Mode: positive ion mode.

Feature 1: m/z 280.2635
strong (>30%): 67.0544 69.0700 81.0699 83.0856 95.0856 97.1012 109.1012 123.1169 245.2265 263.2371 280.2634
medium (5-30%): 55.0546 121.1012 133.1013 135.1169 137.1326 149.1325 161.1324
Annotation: Tentatively the lipid FA 18:2 amide (C18H33NO, [M+H]+). RT 7.5 min.
Peaks:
55.0546 C4H7+
67.0544 C5H7+
69.0700 C5H9+
81.0699 C6H9+
83.0856 C6H11+
95.0856 C7H11+
97.1012 C7H13+
109.1012 C8H13+
123.1169 C9H15+
133.1013 C10H13+
135.1169 C10H15+
137.1326 C10H17+
149.1325 C11H17+
245.2265 C18H29+ (H2O + NH3 lost)
263.2371 C18H31O+ (NH3 lost)
280.2634 C18H34NO+ (precursor)

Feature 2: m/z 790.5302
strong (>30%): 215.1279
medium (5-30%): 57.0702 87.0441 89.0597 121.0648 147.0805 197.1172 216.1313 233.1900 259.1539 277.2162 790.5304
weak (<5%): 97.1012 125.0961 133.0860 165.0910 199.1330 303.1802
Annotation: Fragments with one fitting formula: 121.0648 C8H9O+, 89.0597 C4H9O2+, 87.0441 C4H7O2+, 57.0702 C4H9+. Formula: undetermined. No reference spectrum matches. RT 7.5 min.

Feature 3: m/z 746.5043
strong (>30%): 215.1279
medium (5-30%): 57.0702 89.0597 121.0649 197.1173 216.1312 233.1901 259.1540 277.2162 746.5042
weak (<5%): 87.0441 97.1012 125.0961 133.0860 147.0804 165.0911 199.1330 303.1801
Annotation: Best ion formula, uncertain: C39H72NO12+. This ion alone may not settle the call. RT 7.5 min.
Peaks:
57.0702 C4H9+
87.0441 C4H7O2+
89.0597 C4H9O2+
97.1012 C7H13+
121.0649 C8H9O+
125.0961 C8H13O+
147.0804 C10H11O+
165.0911 C10H13O2+
197.1173 C11H17O3+
215.1279 C11H19O4+
233.1901 C16H25O+
259.1540 C13H23O5+
277.2162 C18H29O2+
303.1801 C15H27O6+
746.5042 C39H72NO12+ (precursor)

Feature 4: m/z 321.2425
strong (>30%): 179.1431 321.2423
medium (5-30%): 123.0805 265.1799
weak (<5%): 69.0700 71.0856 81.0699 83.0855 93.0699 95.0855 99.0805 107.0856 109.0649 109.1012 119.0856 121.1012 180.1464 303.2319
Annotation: Tentatively the lipid FA 20:4;O (C20H32O3, [M+H]+). RT 7.5 min.
Peaks:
69.0700 C5H9+
71.0856 C5H11+
81.0699 C6H9+
93.0699 C7H9+
95.0855 C7H11+
99.0805 C6H11O+
107.0856 C8H11+
109.0649 C7H9O+
123.0805 C8H11O+
179.1431 C12H19O+
265.1799 C16H25O3+ (C4H8 lost)
303.2319 C20H31O2+ (H2O lost)
321.2423 C20H33O3+ (precursor)

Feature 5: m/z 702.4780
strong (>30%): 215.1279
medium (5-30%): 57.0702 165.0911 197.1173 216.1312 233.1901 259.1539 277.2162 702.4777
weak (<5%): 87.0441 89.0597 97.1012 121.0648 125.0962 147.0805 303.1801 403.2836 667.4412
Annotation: Tentative formulas, best first: C37H68NO11+ (score 0.63, explains 91%). Top candidate: [M+NH4]+ of C37H64O11. Assuming C37H68NO11+: fragments: 667.4412 C37H63O10+, 277.2162 C18H29O2+, 259.1539 C13H23O5+, 233.1901 C16H25O+, 215.1279 C11H19O4+, 197.1173 C11H17O3+, 165.0911 C10H13O2+, 147.0805 C10H11O+, 125.0962 C8H13O+, 121.0648 C8H9O+, 57.0702 C4H9+. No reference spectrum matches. RT 7.5 min.

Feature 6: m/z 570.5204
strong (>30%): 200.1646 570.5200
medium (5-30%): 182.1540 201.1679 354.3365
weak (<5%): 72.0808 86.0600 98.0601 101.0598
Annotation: Best ion formula, uncertain: C33H68N3O4+. This ion alone may not settle the call. RT 7.6 min.
Peaks:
182.1540 C11H20NO+
200.1646 C11H22NO2+
354.3365 C22H44NO2+
570.5200 C33H68N3O4+ (precursor)

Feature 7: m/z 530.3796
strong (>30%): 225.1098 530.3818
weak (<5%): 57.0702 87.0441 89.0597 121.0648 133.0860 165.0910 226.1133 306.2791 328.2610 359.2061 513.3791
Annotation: Fragments with one fitting formula: 89.0597 C4H9O2+, 87.0441 C4H7O2+. Formula: undetermined. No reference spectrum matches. RT 7.6 min.

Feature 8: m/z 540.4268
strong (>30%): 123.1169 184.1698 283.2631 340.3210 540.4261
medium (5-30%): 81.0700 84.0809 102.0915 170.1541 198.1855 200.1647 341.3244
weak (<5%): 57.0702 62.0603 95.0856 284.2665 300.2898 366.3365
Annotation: Likely formula C31H57NO6 ([M+H]+, ion C31H58NO6+). RT 7.6 min.
Ranked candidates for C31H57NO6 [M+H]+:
0.15 CCCCCCCCCCCCCCCC(=O)OCCN1C(C)(C)CC(OC(=O)CCC(=O)O)CC1(C)C (in silico)
0.85 something else
Peaks:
57.0702 C4H9+
62.0603 C2H8NO+
81.0700 C6H9+
84.0809 C5H10N+
102.0915 C5H12NO+
123.1169 C9H15+
170.1541 C10H20NO+
184.1698 C11H22NO+
198.1855 C12H24NO+
200.1647 C11H22NO2+
283.2631 C18H35O2+
340.3210 C21H42NO2+
366.3365 C23H44NO2+
540.4261 C31H58NO6+ (precursor)

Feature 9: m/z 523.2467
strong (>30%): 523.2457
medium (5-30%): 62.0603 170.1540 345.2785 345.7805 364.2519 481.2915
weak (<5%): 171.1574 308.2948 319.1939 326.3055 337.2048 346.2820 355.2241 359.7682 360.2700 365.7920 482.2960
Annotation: Best ion formula, uncertain: C29H40KO6+. This ion alone may not settle the call. RT 7.6 min.

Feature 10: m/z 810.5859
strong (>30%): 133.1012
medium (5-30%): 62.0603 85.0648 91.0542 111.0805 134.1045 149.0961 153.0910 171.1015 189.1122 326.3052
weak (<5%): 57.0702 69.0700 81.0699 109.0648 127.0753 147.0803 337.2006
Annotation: Fragments with one fitting formula: 171.1015 C9H15O3+, 149.0961 C10H13O+, 133.1012 C10H13+, 111.0805 C7H11O+, 91.0542 C7H7+, 85.0648 C5H9O+, 62.0603 C2H8NO+. Formula: undetermined. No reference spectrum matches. RT 7.6 min.

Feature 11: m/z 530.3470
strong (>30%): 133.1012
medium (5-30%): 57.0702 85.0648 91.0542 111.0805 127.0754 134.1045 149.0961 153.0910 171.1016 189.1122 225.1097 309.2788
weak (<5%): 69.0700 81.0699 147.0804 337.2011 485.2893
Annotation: Likely formula C31H44O6 ([M+NH4]+, ion C31H48NO6+). Class: Benzene and substituted derivatives. RT 7.6 min.
Peaks:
57.0702 C4H9+
69.0700 C5H9+
85.0648 C5H9O+
91.0542 C7H7+
111.0805 C7H11O+
127.0754 C7H11O2+
133.1012 C10H13+
149.0961 C10H13O+
153.0910 C9H13O2+
171.1016 C9H15O3+
189.1122 C9H17O4+
309.2788 C20H37O2+
337.2011 C19H29O5+
485.2893 C29H41O6+ (C2H7N lost)

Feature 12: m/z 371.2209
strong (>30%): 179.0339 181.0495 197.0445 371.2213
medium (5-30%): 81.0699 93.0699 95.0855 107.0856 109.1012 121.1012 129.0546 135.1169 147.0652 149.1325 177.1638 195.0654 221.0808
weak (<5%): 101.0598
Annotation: Fragments with one fitting formula: 149.1325 C11H17+, 147.0652 C6H11O4+, 135.1169 C10H15+, 129.0546 C6H9O3+, 109.1012 C8H13+, 107.0856 C8H11+, 101.0598 C5H9O2+, 95.0855 C7H11+, 93.0699 C7H9+, 81.0699 C6H9+. Formula: undetermined. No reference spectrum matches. RT 7.6 min.

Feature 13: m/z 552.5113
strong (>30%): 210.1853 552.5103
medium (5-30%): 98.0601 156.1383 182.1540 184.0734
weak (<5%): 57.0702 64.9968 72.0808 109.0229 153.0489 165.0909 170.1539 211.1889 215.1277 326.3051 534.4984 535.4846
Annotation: Best ion formula, uncertain: C33H66N3O3+. A better scan would help confirm this. RT 7.6 min.
Peaks:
57.0702 C4H9+
98.0601 C5H8NO+
156.1383 C9H18NO+
170.1539 C10H20NO+
182.1540 C11H20NO+
210.1853 C13H24NO+
326.3051 C20H40NO2+
535.4846 C33H63N2O3+ (NH3 lost)
552.5103 C33H66N3O3+ (precursor)

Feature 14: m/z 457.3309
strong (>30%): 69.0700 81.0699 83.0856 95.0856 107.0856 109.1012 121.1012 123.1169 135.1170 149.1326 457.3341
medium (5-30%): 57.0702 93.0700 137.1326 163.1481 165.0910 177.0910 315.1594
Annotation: Fragments with one fitting formula: 163.1481 C12H19+, 149.1326 C11H17+, 137.1326 C10H17+, 135.1170 C10H15+, 123.1169 C9H15+, 109.1012 C8H13+, 107.0856 C8H11+, 95.0856 C7H11+, 93.0700 C7H9+, 83.0856 C6H11+, 81.0699 C6H9+, 69.0700 C5H9+, 57.0702 C4H9+. Formula: undetermined. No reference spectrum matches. RT 7.7 min.

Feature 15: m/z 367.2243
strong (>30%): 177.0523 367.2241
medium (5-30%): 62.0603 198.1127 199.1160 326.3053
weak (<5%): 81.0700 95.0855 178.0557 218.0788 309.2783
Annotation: Likely formula C22H32O3 ([M+Na]+, ion C22H32NaO3+). RT 7.7 min.
Peaks:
177.0523 C8H10NaO3+
367.2241 C22H32NaO3+ (precursor)

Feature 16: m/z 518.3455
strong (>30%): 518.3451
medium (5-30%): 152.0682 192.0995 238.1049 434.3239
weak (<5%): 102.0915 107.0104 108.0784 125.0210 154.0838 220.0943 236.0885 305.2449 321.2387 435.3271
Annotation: Likely formula C28H49NO6 ([M+Na]+, ion C28H49NNaO6+). RT 7.7 min.
Peaks:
107.0104 C4H4NaO2+
108.0784 C5H11NNa+
125.0210 C4H6NaO3+
152.0682 C6H11NNaO2+
154.0838 C6H13NNaO2+
192.0995 C9H15NNaO2+
220.0943 C10H15NNaO3+
236.0885 C10H15NNaO4+
238.1049 C10H17NNaO4+
305.2449 C18H34NaO2+
434.3239 C24H45NNaO4+ (C4H4O2 lost)
518.3451 C28H49NNaO6+ (precursor)

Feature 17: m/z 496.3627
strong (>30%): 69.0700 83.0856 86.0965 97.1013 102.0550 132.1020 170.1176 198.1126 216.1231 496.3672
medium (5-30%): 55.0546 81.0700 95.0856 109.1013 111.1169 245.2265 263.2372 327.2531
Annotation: Likely formula C28H49NO6 ([M+H]+, ion C28H50NO6+). RT 7.7 min.
Peaks:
55.0546 C4H7+
69.0700 C5H9+
81.0700 C6H9+
83.0856 C6H11+
86.0965 C5H12N+
95.0856 C7H11+
97.1013 C7H13+
102.0550 C4H8NO2+
109.1013 C8H13+
111.1169 C8H15+
132.1020 C6H14NO2+
170.1176 C9H16NO2+
198.1126 C10H16NO3+
216.1231 C10H18NO4+
245.2265 C18H29+
263.2372 C18H31O+
327.2531 C19H35O4+
496.3672 C28H50NO6+ (precursor)

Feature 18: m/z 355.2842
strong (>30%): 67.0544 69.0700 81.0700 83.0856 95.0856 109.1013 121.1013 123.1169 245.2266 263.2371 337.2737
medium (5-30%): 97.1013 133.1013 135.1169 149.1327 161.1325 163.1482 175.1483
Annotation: Likely formula C21H38O4 ([M+H]+, ion C21H39O4+). RT 7.7 min.
Peaks:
67.0544 C5H7+
69.0700 C5H9+
81.0700 C6H9+
83.0856 C6H11+
95.0856 C7H11+
97.1013 C7H13+
109.1013 C8H13+
123.1169 C9H15+
133.1013 C10H13+
135.1169 C10H15+
149.1327 C11H17+
161.1325 C12H17+
163.1482 C12H19+
175.1483 C13H19+
245.2266 C18H29+
263.2371 C18H31O+ (C3H8O3 lost)
337.2737 C21H37O3+ (H2O lost)

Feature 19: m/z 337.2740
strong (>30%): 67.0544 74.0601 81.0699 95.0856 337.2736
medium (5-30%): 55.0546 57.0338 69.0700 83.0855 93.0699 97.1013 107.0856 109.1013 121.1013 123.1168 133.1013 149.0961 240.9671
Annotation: Tentatively the lipid MG 18:2 (C21H38O4, [M+H-H2O]+). RT 7.7 min.
Peaks:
55.0546 C4H7+
57.0338 C3H5O+
67.0544 C5H7+
69.0700 C5H9+
81.0699 C6H9+
83.0855 C6H11+
93.0699 C7H9+
95.0856 C7H11+
97.1013 C7H13+
107.0856 C8H11+
109.1013 C8H13+
123.1168 C9H15+
133.1013 C10H13+
149.0961 C10H13O+
337.2736 C21H37O3+ (precursor)

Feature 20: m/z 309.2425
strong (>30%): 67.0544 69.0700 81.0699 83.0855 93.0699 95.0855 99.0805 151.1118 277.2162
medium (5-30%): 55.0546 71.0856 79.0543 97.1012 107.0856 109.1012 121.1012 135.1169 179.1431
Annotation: Likely the lipid FA 18:3;O methyl ester (C19H32O3, [M+H]+). RT 7.7 min.
Peaks:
55.0546 C4H7+
67.0544 C5H7+
69.0700 C5H9+
71.0856 C5H11+
79.0543 C6H7+
81.0699 C6H9+
83.0855 C6H11+
93.0699 C7H9+
95.0855 C7H11+
97.1012 C7H13+
99.0805 C6H11O+
107.0856 C8H11+
109.1012 C8H13+
135.1169 C10H15+
151.1118 C10H15O+
179.1431 C12H19O+
277.2162 C18H29O2+ (CH4O lost)

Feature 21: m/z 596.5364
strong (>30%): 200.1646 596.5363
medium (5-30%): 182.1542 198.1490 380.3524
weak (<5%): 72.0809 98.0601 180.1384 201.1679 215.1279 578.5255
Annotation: Tentative formulas, best first: C35H70N3O4+ (score 0.38, explains 92%). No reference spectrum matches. RT 7.7 min.

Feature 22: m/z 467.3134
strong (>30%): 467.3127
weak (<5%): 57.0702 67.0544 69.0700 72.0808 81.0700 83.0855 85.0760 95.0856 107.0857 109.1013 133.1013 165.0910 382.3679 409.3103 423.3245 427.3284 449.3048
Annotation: Losses from the precursor: CO2 to 423.3245. Fragments with one fitting formula: 133.1013 C10H13+, 109.1013 C8H13+, 107.0857 C8H11+, 95.0856 C7H11+, 85.0760 C4H9N2+, 83.0855 C6H11+, 81.0700 C6H9+, 72.0808 C4H10N+, 69.0700 C5H9+, 67.0544 C5H7+, 57.0702 C4H9+. Formula: undetermined. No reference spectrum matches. RT 7.7 min.

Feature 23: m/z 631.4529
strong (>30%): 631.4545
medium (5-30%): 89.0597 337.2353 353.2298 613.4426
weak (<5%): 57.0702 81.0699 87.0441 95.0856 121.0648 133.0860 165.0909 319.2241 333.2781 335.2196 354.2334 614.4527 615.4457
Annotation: Likely formula C36H64O7 ([M+Na]+, ion C36H64NaO7+). A better scan would help confirm this. RT 7.7 min.
Peaks:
57.0702 C4H9+
81.0699 C6H9+
87.0441 C4H7O2+
95.0856 C7H11+
121.0648 C8H9O+
165.0909 C10H13O2+
319.2241 C18H32NaO3+
333.2781 C22H37O2+
335.2196 C18H32NaO4+
337.2353 C18H34NaO4+
353.2298 C18H34NaO5+
613.4426 C36H62NaO6+ (H2O lost)
631.4545 C36H64NaO7+ (precursor)

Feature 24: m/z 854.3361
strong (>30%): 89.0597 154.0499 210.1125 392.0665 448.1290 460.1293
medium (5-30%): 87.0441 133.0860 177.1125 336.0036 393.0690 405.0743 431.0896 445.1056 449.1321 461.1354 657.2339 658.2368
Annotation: Fragments with one fitting formula: 154.0499 C7H8NO3+, 133.0860 C6H13O3+, 89.0597 C4H9O2+, 87.0441 C4H7O2+. Formula: undetermined. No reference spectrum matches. RT 7.7 min.

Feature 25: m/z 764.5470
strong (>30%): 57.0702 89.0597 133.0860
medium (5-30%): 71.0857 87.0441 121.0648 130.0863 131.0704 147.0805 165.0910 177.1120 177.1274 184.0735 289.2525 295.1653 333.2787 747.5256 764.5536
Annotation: Fragments with one fitting formula: 133.0860 C6H13O3+, 131.0704 C6H11O3+, 130.0863 C6H12NO2+, 121.0648 C8H9O+, 89.0597 C4H9O2+, 87.0441 C4H7O2+, 71.0857 C5H11+, 57.0702 C4H9+. Formula: undetermined. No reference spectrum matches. RT 7.8 min.

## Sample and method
Sample origin: Alternaria
Acquired on: Q Exactive
Sample: time: 3 weeks; material: fungal culture extract; extract: ethyl acetate; method: C18 reverse phase, positive ESI, Q Exactive
Project: Chemical and Genetic Fungal Diversity
